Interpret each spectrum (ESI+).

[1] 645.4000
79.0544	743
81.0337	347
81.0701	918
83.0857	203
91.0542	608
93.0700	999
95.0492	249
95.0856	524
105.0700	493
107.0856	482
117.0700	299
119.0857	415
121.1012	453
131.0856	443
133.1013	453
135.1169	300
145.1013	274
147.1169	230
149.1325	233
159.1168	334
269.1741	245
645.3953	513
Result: Ranked ion formulas (unconfirmed): C37H57O9+ 0.70. If right, neutral C37H56O9, [M+H]+. If C37H57O9+: assigned ions: 269.1741 C15H25O4+, 159.1168 C12H15+, 149.1325 C11H17+, 147.1169 C11H15+, 145.1013 C11H13+, 135.1169 C10H15+, 133.1013 C10H13+, 131.0856 C10H11+, 121.1012 C9H13+, 119.0857 C9H11+, 117.0700 C9H9+, 107.0856 C8H11+, 105.0700 C8H9+, 95.0856 C7H11+, 95.0492 C6H7O+, 93.0700 C7H9+, 91.0542 C7H7+, 83.0857 C6H11+, 81.0701 C6H9+, 81.0337 C5H5O+, 79.0544 C6H7+. It comes off at 13.4 min.

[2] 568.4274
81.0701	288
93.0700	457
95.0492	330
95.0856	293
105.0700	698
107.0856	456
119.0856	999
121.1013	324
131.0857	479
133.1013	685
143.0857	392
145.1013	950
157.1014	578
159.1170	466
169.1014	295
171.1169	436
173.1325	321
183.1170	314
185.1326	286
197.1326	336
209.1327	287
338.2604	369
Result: Low-mass fragments fit 173.1325 C13H17+, 171.1169 C13H15+, 169.1014 C13H13+, 159.1170 C12H15+, 157.1014 C12H13+, 145.1013 C11H13+, 143.0857 C11H11+, 133.1013 C10H13+, 131.0857 C10H11+, 121.1013 C9H13+, 119.0856 C9H11+, 107.0856 C8H11+, 105.0700 C8H9+, 95.0856 C7H11+, 95.0492 C6H7O+, 93.0700 C7H9+, 81.0701 C6H9+. Ranked ion formulas (unconfirmed): C36H59NO2P+ 0.14. It comes off at 13.1 min.

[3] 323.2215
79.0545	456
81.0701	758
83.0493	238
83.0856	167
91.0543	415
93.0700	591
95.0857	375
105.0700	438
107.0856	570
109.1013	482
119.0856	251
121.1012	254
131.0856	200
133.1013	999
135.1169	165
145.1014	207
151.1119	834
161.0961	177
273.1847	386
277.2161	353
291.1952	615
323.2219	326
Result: A weak lead: FA 18:4;O2 methyl ester, C19H30O4, [M+H]+. It comes off at 12.7 min.
Assigned peaks: 79.0545: C6H7+; 81.0701: C6H9+; 83.0493: C5H7O+; 83.0856: C6H11+; 91.0543: C7H7+; 93.0700: C7H9+; 95.0857: C7H11+; 105.0700: C8H9+; 107.0856: C8H11+; 109.1013: C8H13+; 119.0856: C9H11+; 121.1012: C9H13+; 131.0856: C10H11+; 133.1013: C10H13+; 135.1169: C10H15+; 145.1014: C11H13+; 151.1119: C10H15O+; 161.0961: C11H13O+; 273.1847: C18H25O2+ loss of CH6O2; 277.2161: C18H29O2+ loss of CH2O2; 291.1952: C18H27O3+ loss of CH4O; 323.2219: C19H31O4+ precursor

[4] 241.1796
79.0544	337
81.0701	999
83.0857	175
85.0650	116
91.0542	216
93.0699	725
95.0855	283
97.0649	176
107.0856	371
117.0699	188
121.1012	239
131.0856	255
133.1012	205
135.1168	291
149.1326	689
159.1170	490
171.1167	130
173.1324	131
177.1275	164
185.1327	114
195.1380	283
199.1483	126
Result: A weak lead: FA 12:2;O ethyl ester, C14H24O3, [M+H]+. It comes off at 12.9 min.
Assigned peaks: 79.0544: C6H7+; 81.0701: C6H9+; 83.0857: C6H11+; 85.0650: C5H9O+; 91.0542: C7H7+; 93.0699: C7H9+; 95.0855: C7H11+; 97.0649: C6H9O+; 107.0856: C8H11+; 117.0699: C9H9+; 121.1012: C9H13+; 131.0856: C10H11+; 135.1168: C10H15+; 149.1326: C11H17+ loss of C3H8O3; 159.1170: C12H15+ loss of C2H10O3; 171.1167: C13H15+ loss of CH10O3; 173.1324: C13H17+ loss of CH8O3; 177.1275: C12H17O+ loss of C2H8O2; 195.1380: C12H19O2+ loss of C2H6O

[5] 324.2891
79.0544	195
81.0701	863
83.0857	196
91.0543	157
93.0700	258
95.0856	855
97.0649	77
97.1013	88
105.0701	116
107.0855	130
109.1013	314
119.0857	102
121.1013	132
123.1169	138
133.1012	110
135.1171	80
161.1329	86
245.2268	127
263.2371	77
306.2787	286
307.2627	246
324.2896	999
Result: C20H38NO2+; most likely C20H37NO2 as [M+H]+. No structure assigned. It comes off at 13.2 min.
Assigned peaks: 79.0544: C6H7+; 81.0701: C6H9+; 83.0857: C6H11+; 91.0543: C7H7+; 93.0700: C7H9+; 95.0856: C7H11+; 97.0649: C6H9O+; 97.1013: C7H13+; 105.0701: C8H9+; 107.0855: C8H11+; 109.1013: C8H13+; 119.0857: C9H11+; 121.1013: C9H13+; 123.1169: C9H15+; 133.1012: C10H13+; 135.1171: C10H15+; 161.1329: C12H17+; 245.2268: C18H29+ loss of C2H9NO2; 263.2371: C18H31O+ loss of C2H7NO; 306.2787: C20H36NO+ loss of H2O; 307.2627: C20H35O2+ loss of NH3; 324.2896: C20H38NO2+ precursor

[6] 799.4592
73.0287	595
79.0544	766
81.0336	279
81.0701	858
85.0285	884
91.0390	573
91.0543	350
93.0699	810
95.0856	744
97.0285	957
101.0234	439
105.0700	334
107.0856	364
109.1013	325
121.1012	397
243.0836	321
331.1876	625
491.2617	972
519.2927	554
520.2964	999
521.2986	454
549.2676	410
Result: Tentative composition C43H68NaO12+. Another ion of the same compound would help confirm this. It comes off at 13.1 min.
Assigned peaks: 73.0287: C3H5O2+; 79.0544: C6H7+; 81.0336: C5H5O+; 81.0701: C6H9+; 85.0285: C4H5O2+; 91.0390: C3H7O3+; 91.0543: C7H7+; 93.0699: C7H9+; 95.0856: C7H11+; 97.0285: C5H5O2+; 101.0234: C4H5O3+; 105.0700: C8H9+; 107.0856: C8H11+; 109.1013: C8H13+; 121.1012: C9H13+; 243.0836: C9H16NaO6+; 331.1876: C18H28NaO4+; 491.2617: C25H40NaO8+; 519.2927: C27H44NaO8+

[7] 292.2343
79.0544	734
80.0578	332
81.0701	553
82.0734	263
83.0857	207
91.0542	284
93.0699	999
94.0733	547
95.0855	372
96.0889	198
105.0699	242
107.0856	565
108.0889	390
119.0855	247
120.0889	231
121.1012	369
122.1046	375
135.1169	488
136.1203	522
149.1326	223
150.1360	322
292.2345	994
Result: Tentative composition C19H31O2+. The selected precursor is its M+1 isotope peak. It comes off at 12.8 min.

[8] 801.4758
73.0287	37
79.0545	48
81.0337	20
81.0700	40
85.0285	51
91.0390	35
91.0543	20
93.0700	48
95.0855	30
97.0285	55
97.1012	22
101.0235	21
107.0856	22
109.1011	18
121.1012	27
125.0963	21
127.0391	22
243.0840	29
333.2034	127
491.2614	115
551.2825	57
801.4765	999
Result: C43H70NaO12+; most likely C43H70O12 as [M+Na]+. No structure assigned. It comes off at 13.1 min.
Assigned peaks: 73.0287: C3H5O2+; 79.0545: C6H7+; 81.0337: C5H5O+; 81.0700: C6H9+; 85.0285: C4H5O2+; 91.0390: C3H7O3+; 91.0543: C7H7+; 93.0700: C7H9+; 95.0855: C7H11+; 97.0285: C5H5O2+; 97.1012: C7H13+; 101.0235: C4H5O3+; 107.0856: C8H11+; 109.1011: C8H13+; 121.1012: C9H13+; 125.0963: C8H13O+; 127.0391: C6H7O3+; 243.0840: C9H16NaO6+; 333.2034: C18H30NaO4+; 491.2614: C25H40NaO8+; 551.2825: C27H44NaO10+; 801.4765: C43H70NaO12+ precursor

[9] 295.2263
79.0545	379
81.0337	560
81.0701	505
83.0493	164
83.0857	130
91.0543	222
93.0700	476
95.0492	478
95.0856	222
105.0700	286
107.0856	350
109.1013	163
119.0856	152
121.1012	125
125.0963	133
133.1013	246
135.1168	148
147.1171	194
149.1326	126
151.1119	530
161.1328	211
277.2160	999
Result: C18H31O3+; most likely C18H30O3 as [M+H]+. No structure assigned. It comes off at 12.7 min.
Assigned peaks: 79.0545: C6H7+; 81.0337: C5H5O+; 81.0701: C6H9+; 83.0493: C5H7O+; 83.0857: C6H11+; 91.0543: C7H7+; 93.0700: C7H9+; 95.0492: C6H7O+; 95.0856: C7H11+; 105.0700: C8H9+; 107.0856: C8H11+; 109.1013: C8H13+; 119.0856: C9H11+; 121.1012: C9H13+; 125.0963: C8H13O+; 133.1013: C10H13+; 135.1168: C10H15+; 147.1171: C11H15+; 149.1326: C11H17+; 151.1119: C10H15O+; 161.1328: C12H17+; 277.2160: C18H29O2+ loss of H2O

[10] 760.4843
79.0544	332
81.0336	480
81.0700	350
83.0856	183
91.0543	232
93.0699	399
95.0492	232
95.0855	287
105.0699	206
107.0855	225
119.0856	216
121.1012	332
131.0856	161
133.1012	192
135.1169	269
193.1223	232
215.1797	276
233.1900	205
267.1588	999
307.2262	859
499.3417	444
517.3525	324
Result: Tentative composition C39H70NO13+. It comes off at 12.6 min.
Assigned peaks: 79.0544: C6H7+; 81.0336: C5H5O+; 81.0700: C6H9+; 83.0856: C6H11+; 91.0543: C7H7+; 93.0699: C7H9+; 95.0492: C6H7O+; 95.0855: C7H11+; 105.0699: C8H9+; 107.0855: C8H11+; 119.0856: C9H11+; 121.1012: C9H13+; 131.0856: C10H11+; 133.1012: C10H13+; 135.1169: C10H15+; 193.1223: C12H17O2+; 215.1797: C16H23+; 233.1900: C16H25O+; 267.1588: C15H23O4+; 307.2262: C19H31O3+

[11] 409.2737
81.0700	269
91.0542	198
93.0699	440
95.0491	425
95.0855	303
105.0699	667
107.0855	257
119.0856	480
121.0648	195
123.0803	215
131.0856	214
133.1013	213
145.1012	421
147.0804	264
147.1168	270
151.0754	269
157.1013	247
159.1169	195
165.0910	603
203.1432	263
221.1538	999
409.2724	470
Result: C27H37O3+; most likely C27H36O3 as [M+H]+. No structure assigned. Class: Prenol lipids. It comes off at 13.2 min.
Assigned peaks: 81.0700: C6H9+; 91.0542: C7H7+; 93.0699: C7H9+; 95.0491: C6H7O+; 95.0855: C7H11+; 105.0699: C8H9+; 107.0855: C8H11+; 119.0856: C9H11+; 121.0648: C8H9O+; 123.0803: C8H11O+; 131.0856: C10H11+; 133.1013: C10H13+; 145.1012: C11H13+; 147.0804: C10H11O+; 147.1168: C11H15+; 151.0754: C9H11O2+; 157.1013: C12H13+; 159.1169: C12H15+; 165.0910: C10H13O2+; 203.1432: C14H19O+; 221.1538: C14H21O2+; 409.2724: C27H37O3+ precursor
Possible structures for C27H36O3 [M+H]+ (probability): 23% Apo-10'-violaxanthal, CC(C=CC=O)=CC=CC=C(C)C=CC=C(C)C=CC12OC1(C)CC(O)CC2(C)C; 5% CC(C=CC=O)=CC=CC=C(C)C=CC=C(C)C1C=C2C(C)(C)CC(O)CC2(C)O1 (in silico); 3% CC(=O)CCCC(C)(C)C(=O)C=CC(C)=CC=CC(C)=CC=CC=C(C)C=CC=O; 69% none of these

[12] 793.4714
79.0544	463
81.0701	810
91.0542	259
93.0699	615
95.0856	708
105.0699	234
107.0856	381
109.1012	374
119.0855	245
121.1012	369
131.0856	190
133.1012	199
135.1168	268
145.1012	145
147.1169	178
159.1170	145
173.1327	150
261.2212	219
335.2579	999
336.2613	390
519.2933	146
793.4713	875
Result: Low-mass fragments fit 173.1327 C13H17+, 159.1170 C12H15+, 147.1169 C11H15+, 145.1012 C11H13+, 135.1168 C10H15+, 133.1012 C10H13+, 131.0856 C10H11+, 121.1012 C9H13+, 119.0855 C9H11+, 109.1012 C8H13+, 107.0856 C8H11+, 105.0699 C8H9+, 95.0856 C7H11+, 93.0699 C7H9+, 91.0542 C7H7+, 81.0701 C6H9+, 79.0544 C6H7+. Often a marker: 91.0542 (benzyl or tropylium); isomers are possible. It comes off at 13.3 min.

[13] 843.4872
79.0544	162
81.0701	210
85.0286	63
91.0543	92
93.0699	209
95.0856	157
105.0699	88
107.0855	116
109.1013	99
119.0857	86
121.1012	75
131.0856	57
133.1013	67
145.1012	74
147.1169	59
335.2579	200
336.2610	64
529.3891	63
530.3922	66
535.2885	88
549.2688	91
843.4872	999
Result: C45H72NaO13+; most likely C45H72O13 as [M+Na]+. No structure assigned. This scan alone may not settle the call. It comes off at 12.9 min.
Assigned peaks: 79.0544: C6H7+; 81.0701: C6H9+; 85.0286: C4H5O2+; 91.0543: C7H7+; 93.0699: C7H9+; 95.0856: C7H11+; 105.0699: C8H9+; 107.0855: C8H11+; 109.1013: C8H13+; 119.0857: C9H11+; 121.1012: C9H13+; 131.0856: C10H11+; 133.1013: C10H13+; 145.1012: C11H13+; 147.1169: C11H15+; 335.2579: C21H35O3+; 530.3922: C31H55NaO5+•; 843.4872: C45H72NaO13+ precursor

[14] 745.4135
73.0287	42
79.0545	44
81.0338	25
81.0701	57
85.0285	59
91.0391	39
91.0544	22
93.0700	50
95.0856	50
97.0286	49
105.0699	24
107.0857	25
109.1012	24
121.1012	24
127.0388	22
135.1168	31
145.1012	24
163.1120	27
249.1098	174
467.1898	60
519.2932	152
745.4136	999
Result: C39H62NaO12+; most likely C39H62O12 as [M+Na]+. No structure assigned. It comes off at 13.0 min.
Assigned peaks: 73.0287: C3H5O2+; 79.0545: C6H7+; 81.0338: C5H5O+; 81.0701: C6H9+; 85.0285: C4H5O2+; 91.0391: C3H7O3+; 91.0544: C7H7+; 93.0700: C7H9+; 95.0856: C7H11+; 97.0286: C5H5O2+; 105.0699: C8H9+; 107.0857: C8H11+; 109.1012: C8H13+; 121.1012: C9H13+; 127.0388: C6H7O3+; 135.1168: C10H15+; 145.1012: C11H13+; 163.1120: C11H15O+; 249.1098: C12H18NaO4+; 745.4136: C39H62NaO12+ precursor

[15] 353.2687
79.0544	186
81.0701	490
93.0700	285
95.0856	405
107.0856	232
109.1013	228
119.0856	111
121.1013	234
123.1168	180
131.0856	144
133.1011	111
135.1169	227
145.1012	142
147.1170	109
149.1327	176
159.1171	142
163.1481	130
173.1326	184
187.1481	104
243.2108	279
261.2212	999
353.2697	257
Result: A weak lead: MG 18:3, C21H36O4, [M+H]+. It comes off at 13.1 min.
Assigned peaks: 79.0544: C6H7+; 81.0701: C6H9+; 93.0700: C7H9+; 95.0856: C7H11+; 107.0856: C8H11+; 109.1013: C8H13+; 119.0856: C9H11+; 121.1013: C9H13+; 123.1168: C9H15+; 131.0856: C10H11+; 133.1011: C10H13+; 135.1169: C10H15+; 145.1012: C11H13+; 147.1170: C11H15+; 149.1327: C11H17+; 159.1171: C12H15+; 163.1481: C12H19+; 173.1326: C13H17+; 187.1481: C14H19+; 243.2108: C18H27+; 261.2212: C18H29O+ loss of C3H8O3; 353.2697: C21H37O4+ precursor

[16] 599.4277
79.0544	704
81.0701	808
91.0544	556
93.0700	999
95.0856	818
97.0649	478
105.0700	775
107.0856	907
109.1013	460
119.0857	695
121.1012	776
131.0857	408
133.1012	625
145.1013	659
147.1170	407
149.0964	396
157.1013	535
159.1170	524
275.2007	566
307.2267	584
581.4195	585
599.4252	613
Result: Mass differences fit H2O to 581.4195. Low-mass fragments fit 159.1170 C12H15+, 157.1013 C12H13+, 149.0964 C10H13O+, 147.1170 C11H15+, 145.1013 C11H13+, 133.1012 C10H13+, 131.0857 C10H11+, 121.1012 C9H13+, 119.0857 C9H11+, 109.1013 C8H13+, 107.0856 C8H11+, 105.0700 C8H9+, 97.0649 C6H9O+, 95.0856 C7H11+, 93.0700 C7H9+, 91.0544 C7H7+, 81.0701 C6H9+, 79.0544 C6H7+. Often a marker: 91.0544 (benzyl or tropylium); isomers are possible. Ranked ion formulas (unconfirmed): C37H59O6+ 0.49; C32H59N2O8+ 0.33; C35H60NaO6+ 0.10. It comes off at 13.3 min.

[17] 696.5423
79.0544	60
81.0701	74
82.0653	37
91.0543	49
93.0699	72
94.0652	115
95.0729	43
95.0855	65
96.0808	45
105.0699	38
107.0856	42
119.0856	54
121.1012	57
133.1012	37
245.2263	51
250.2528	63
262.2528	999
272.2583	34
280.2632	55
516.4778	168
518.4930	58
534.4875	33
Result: A weak lead: HexCer 34:3;O2, C40H73NO8, [M+H]+. It comes off at 13.1 min.
Assigned peaks: 79.0544: C6H7+; 81.0701: C6H9+; 91.0543: C7H7+; 93.0699: C7H9+; 94.0652: C6H8N+; 95.0855: C7H11+; 96.0808: C6H10N+; 107.0856: C8H11+; 119.0856: C9H11+; 121.1012: C9H13+; 245.2263: C18H29+; 250.2528: C17H32N+; 262.2528: C18H32N+; 280.2632: C18H34NO+; 516.4778: C34H62NO2+; 518.4930: C34H64NO2+

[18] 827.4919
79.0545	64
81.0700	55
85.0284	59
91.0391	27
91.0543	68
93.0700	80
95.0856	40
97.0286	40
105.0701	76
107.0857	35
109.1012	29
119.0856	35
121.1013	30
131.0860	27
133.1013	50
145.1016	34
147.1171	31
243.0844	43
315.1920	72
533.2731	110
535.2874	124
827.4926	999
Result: Low-mass fragments fit 147.1171 C11H15+, 145.1016 C11H13+, 133.1013 C10H13+, 131.0860 C10H11+, 121.1013 C9H13+, 119.0856 C9H11+, 109.1012 C8H13+, 107.0857 C8H11+, 105.0701 C8H9+, 97.0286 C5H5O2+, 95.0856 C7H11+, 93.0700 C7H9+, 91.0543 C7H7+, 91.0391 C3H7O3+, 85.0284 C4H5O2+, 81.0700 C6H9+, 79.0545 C6H7+. Often a marker: 91.0543 (benzyl or tropylium); isomers are possible. It comes off at 13.3 min.

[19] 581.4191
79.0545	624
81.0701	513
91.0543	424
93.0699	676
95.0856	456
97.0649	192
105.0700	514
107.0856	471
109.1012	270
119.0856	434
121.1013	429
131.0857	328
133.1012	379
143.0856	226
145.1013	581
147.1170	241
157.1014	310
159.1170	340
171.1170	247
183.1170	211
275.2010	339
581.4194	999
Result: Ranked ion formulas (unconfirmed): C37H57O5+ 0.72. If C37H57O5+: fragments: 275.2010 C18H27O2+, 183.1170 C14H15+, 171.1170 C13H15+, 159.1170 C12H15+, 157.1014 C12H13+, 147.1170 C11H15+, 145.1013 C11H13+, 143.0856 C11H11+, 133.1012 C10H13+, 131.0857 C10H11+, 121.1013 C9H13+, 119.0856 C9H11+, 109.1012 C8H13+, 107.0856 C8H11+, 105.0700 C8H9+, 97.0649 C6H9O+, 95.0856 C7H11+, 93.0699 C7H9+, 91.0543 C7H7+, 81.0701 C6H9+, 79.0545 C6H7+. It comes off at 13.3 min.

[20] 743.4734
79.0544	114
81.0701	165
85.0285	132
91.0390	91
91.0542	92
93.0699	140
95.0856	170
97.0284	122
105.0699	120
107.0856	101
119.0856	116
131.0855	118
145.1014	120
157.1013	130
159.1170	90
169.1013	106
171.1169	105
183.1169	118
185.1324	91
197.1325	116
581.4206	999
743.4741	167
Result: Mass differences fit C6H10O5 to 581.4206. Ranked ion formulas (unconfirmed): C43H67O10+ 0.62. If right, neutral C43H66O10, [M+H]+. If C43H67O10+: fragment formulas: 581.4206 C37H57O5+, 197.1325 C15H17+, 185.1324 C14H17+, 183.1169 C14H15+, 171.1169 C13H15+, 169.1013 C13H13+, 159.1170 C12H15+, 157.1013 C12H13+, 145.1014 C11H13+, 131.0855 C10H11+, 119.0856 C9H11+, 107.0856 C8H11+, 105.0699 C8H9+, 97.0284 C5H5O2+, 95.0856 C7H11+, 93.0699 C7H9+, 91.0542 C7H7+, 91.0390 C3H7O3+, 85.0285 C4H5O2+, 81.0701 C6H9+, 79.0544 C6H7+. It comes off at 12.7 min.

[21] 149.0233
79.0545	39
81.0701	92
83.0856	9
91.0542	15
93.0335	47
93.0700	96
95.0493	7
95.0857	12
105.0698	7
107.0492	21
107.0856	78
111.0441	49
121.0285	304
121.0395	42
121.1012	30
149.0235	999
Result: Composition C8H5O3+; not identified further. It comes off at 12.6 min.

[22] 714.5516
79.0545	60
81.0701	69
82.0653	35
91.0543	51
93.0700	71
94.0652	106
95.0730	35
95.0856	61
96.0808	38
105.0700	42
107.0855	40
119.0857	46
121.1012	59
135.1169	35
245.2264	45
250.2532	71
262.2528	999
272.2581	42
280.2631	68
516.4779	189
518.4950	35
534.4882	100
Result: A weak lead: HexCer 34:2;O3, C40H75NO9, [M+H]+. It comes off at 13.2 min.
Assigned peaks: 79.0545: C6H7+; 81.0701: C6H9+; 91.0543: C7H7+; 93.0700: C7H9+; 94.0652: C6H8N+; 95.0856: C7H11+; 105.0700: C8H9+; 107.0855: C8H11+; 119.0857: C9H11+; 121.1012: C9H13+; 245.2264: C18H29+; 250.2532: C17H32N+; 262.2528: C18H32N+; 272.2581: C16H34NO2+; 280.2631: C18H34NO+; 516.4779: C34H62NO2+; 534.4882: C34H64NO3+

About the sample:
Species: Solanum lycopersicum
Acquired on: Q Exactive
Preparation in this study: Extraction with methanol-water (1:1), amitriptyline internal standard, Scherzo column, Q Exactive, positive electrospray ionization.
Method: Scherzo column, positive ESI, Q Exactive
Extract: methanol-water (1:1)
Material: Leaves
Dataset: Tomato Endophyte Positive Mode
MassIVE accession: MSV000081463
